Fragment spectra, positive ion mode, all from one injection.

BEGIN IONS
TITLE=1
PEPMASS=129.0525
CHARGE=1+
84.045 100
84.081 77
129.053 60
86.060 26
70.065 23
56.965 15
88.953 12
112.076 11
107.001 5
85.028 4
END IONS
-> Low-mass fragments fit 84.045 C4H6NO+. Often a marker: 84.045 (glutamate or glutamine fragment); isomers are possible. Retention 0.3 min.

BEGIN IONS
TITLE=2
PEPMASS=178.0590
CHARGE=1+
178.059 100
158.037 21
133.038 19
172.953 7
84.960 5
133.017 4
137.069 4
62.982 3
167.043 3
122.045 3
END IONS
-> Ion formula C6H9N3NaO2+; adduct and structure open. Retention 0.3 min.

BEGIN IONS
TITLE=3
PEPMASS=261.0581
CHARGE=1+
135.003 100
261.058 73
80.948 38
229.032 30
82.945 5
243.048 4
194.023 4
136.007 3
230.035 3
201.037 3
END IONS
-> Ion formula probably C8H14NaO8+. Some main peaks are unassigned, so the spectrum may be mixed. Retention 0.3 min.

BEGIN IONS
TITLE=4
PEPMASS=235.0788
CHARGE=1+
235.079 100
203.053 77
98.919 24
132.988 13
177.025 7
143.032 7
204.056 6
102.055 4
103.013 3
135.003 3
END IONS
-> Likely formula C7H16O7 ([M+Na]+, ion C7H16NaO7+). Retention 0.3 min.
Peaks: m/z 143.032 C4H8NaO4+ (C3H8O3 lost) | m/z 203.053 C6H12NaO6+ (CH4O lost) | m/z 235.079 precursor
Ranked candidates for C7H16O7 [M+Na]+: 1-methoxyhexane-1,2,3,4,5,6-hexol, COC(O)C(O)C(O)C(O)C(O)CO (0.10) | COC(O)(CO)C(O)C(O)C(O)CO (in silico) (0.03) | not listed (0.87)

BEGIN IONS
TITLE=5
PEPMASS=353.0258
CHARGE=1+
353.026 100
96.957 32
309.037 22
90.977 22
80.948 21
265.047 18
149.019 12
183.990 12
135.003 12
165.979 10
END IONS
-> Likely calcium adduct ion: CaC10H14N2O8Na+. This scan alone may not settle the call. Retention 0.3 min.

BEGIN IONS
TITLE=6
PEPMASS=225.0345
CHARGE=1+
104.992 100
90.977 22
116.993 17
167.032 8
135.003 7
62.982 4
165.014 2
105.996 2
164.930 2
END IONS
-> Candidate ion formulas, none certain: C7H14O4PS+ (72% of fragment height). Retention 0.3 min.

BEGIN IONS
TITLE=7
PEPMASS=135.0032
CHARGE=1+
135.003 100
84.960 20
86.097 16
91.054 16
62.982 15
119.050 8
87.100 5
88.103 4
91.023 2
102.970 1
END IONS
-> Unknown. Retention 0.4 min.

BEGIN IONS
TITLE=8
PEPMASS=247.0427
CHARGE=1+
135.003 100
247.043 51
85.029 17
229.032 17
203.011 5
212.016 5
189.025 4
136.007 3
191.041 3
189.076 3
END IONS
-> Ion formula probably C7H12NaO8+. This spectrum alone may not be enough to confirm it. Some main peaks are unassigned, so the spectrum may be mixed. Retention 0.3 min.

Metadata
Species: Mus musculus
Instrument: Q Exactive
Sample metadata: material: blood plasma; time: 10 weeks
Project: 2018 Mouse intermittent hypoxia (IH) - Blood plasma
Tags: intermittent hypoxia, Blood plasma
